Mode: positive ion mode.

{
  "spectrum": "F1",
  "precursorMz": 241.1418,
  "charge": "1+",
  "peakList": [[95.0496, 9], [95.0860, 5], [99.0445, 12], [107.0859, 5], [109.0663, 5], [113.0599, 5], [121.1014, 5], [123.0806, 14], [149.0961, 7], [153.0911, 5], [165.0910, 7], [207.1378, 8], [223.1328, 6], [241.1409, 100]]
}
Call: Losses from the precursor: H2O to 223.1328. Small ions: 123.0806 C8H11O+, 121.1014 C9H13+, 113.0599 C6H9O2+. Observed at 1.9 min.

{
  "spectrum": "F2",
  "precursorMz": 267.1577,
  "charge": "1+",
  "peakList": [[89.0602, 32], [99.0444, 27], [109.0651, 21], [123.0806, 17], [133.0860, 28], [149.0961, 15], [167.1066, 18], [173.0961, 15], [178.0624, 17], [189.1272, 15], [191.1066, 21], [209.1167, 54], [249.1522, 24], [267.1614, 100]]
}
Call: Candidate ion formulas, none certain: C15H23O4+ 0.27. Small ions: 109.0651 C7H9O+, 99.0444 C5H7O2+, 89.0602 C4H9O2+. Possible markers: 89.0602 (polyethylene glycol unit). Observed at 2.0 min.

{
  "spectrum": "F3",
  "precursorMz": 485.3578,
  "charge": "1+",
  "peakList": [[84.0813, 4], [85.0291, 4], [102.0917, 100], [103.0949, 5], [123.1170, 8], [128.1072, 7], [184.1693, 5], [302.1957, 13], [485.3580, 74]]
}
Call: [M+H]+ of C26H48N2O6, probably CC1(C)CC(OC(=O)CCC(=O)OC2CC(C)(C)N(CCO)C(C)(C)C2)CC(C)(C)N1CCO. Likely class: Piperidines. Observed at 1.6 min.
Structure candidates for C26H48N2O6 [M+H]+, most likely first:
0.72 CC1(C)CC(OC(=O)CCC(=O)OC2CC(C)(C)N(CCO)C(C)(C)C2)CC(C)(C)N1CCO
0.04 CCON1C(C)(C)CC(OC(=O)CCC(=O)OC2CC(C)(C)N(OCC)C(C)(C)C2)CC1(C)C
0.24 something else

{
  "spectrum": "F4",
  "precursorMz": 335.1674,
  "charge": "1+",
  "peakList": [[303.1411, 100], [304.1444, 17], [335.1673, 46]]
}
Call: Tentative composition C13H28NaO8+. Another ion of the same compound would help confirm this. Observed at 1.8 min.

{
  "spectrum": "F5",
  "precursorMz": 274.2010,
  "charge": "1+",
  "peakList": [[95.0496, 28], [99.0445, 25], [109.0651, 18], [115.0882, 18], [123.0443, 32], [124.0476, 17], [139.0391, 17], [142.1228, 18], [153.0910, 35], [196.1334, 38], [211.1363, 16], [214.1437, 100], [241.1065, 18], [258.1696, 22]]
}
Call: Tentative composition C14H28NO4+. This scan alone may not settle the call. Observed at 1.7 min.

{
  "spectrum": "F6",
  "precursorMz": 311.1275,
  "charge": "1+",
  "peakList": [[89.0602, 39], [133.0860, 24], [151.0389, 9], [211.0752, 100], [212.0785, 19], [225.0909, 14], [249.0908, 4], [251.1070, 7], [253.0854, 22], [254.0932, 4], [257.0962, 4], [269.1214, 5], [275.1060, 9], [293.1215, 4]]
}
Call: Tentative composition C19H19O4+. The call may need more than this one scan. Observed at 2.0 min.

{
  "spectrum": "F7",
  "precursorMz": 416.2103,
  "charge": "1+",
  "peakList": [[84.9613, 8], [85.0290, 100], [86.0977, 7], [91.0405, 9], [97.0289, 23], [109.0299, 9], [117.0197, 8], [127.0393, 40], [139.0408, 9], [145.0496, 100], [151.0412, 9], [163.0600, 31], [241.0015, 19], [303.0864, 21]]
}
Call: Tentatively CCCCOC1OC(CO)C(OC2OC(CO)C(O)C(O)C2O)C(O)C1O or a related isomer (C16H30O11, [M+NH4]+). Observed at 1.6 min.
Structure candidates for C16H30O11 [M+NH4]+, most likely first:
0.34 CCCCOC1OC(CO)C(OC2OC(CO)C(O)C(O)C2O)C(O)C1O
0.66 something else

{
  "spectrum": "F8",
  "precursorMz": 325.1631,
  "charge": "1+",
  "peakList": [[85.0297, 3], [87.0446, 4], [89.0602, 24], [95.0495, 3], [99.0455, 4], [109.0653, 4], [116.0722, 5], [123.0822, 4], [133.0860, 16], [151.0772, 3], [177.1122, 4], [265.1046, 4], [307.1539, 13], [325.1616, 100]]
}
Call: Tentative composition C15H26NaO6+. Observed at 2.0 min.

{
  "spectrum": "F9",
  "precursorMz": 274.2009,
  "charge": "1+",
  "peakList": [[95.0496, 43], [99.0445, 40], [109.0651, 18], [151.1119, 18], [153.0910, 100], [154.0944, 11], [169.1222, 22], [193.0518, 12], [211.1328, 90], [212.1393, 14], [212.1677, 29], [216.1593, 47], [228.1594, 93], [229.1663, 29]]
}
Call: Tentative composition C14H28NO4+. This scan alone may not settle the call. Observed at 1.9 min.

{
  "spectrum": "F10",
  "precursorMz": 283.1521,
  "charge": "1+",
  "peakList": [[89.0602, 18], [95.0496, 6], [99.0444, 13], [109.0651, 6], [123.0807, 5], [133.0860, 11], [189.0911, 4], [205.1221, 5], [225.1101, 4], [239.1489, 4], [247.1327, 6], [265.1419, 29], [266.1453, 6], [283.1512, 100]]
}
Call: Losses from the precursor: H2O to 265.1419, 2 H2O to 247.1327. Small ions: 99.0444 C5H7O2+, 89.0602 C4H9O2+. Possible markers: 89.0602 (polyethylene glycol unit). Observed at 2.0 min.

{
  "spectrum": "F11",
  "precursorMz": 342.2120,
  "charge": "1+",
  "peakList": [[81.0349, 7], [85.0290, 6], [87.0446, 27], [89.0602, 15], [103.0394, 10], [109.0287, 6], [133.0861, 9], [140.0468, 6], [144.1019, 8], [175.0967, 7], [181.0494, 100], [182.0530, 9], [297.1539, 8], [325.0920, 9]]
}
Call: Tentative composition C14H32NO8+. Observed at 1.7 min.

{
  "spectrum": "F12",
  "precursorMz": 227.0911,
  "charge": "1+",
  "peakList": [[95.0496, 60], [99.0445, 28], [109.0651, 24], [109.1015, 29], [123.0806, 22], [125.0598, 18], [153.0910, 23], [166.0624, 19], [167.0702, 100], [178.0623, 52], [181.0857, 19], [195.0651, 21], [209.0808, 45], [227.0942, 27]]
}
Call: Ion formula C11H15O5+; adduct and structure open. This scan alone may not settle the call. Observed at 1.7 min.

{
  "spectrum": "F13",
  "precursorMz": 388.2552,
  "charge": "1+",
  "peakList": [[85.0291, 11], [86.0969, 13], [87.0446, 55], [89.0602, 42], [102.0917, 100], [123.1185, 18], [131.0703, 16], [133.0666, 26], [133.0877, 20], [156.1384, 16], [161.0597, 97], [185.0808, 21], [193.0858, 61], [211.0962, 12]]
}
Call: Tentative composition C16H38NO9+. Likely class: Organooxygen compounds. This scan alone may not settle the call. Observed at 1.8 min.

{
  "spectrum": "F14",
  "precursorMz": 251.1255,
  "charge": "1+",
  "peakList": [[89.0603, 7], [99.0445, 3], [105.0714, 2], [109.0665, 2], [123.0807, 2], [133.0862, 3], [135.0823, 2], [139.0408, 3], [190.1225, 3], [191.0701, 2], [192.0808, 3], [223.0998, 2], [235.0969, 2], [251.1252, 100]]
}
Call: C12H20NaO4+; most likely C12H20O4 as [M+Na]+. No structure assigned. Observed at 1.7 min.

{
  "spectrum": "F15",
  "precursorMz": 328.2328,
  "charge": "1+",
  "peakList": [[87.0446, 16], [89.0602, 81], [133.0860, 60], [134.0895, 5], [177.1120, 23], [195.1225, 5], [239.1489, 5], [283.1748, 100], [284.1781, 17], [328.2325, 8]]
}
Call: [M+NH4]+ of C14H30O7; best candidate, uncertain: CCOCCOCCOCCOCCOCCOCCO. Likely class: Organooxygen compounds. Observed at 1.6 min.
Structure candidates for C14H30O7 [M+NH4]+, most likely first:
0.62 CCOCCOCCOCCOCCOCCOCCO
0.38 something else

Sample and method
Listed for the study as a whole: Homo sapiens, environmental samples
Acquired on: Orbitrap (Q-Exactive)
Preparation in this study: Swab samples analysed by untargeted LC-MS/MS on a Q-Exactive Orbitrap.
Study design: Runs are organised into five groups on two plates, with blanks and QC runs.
Sample: material: swab
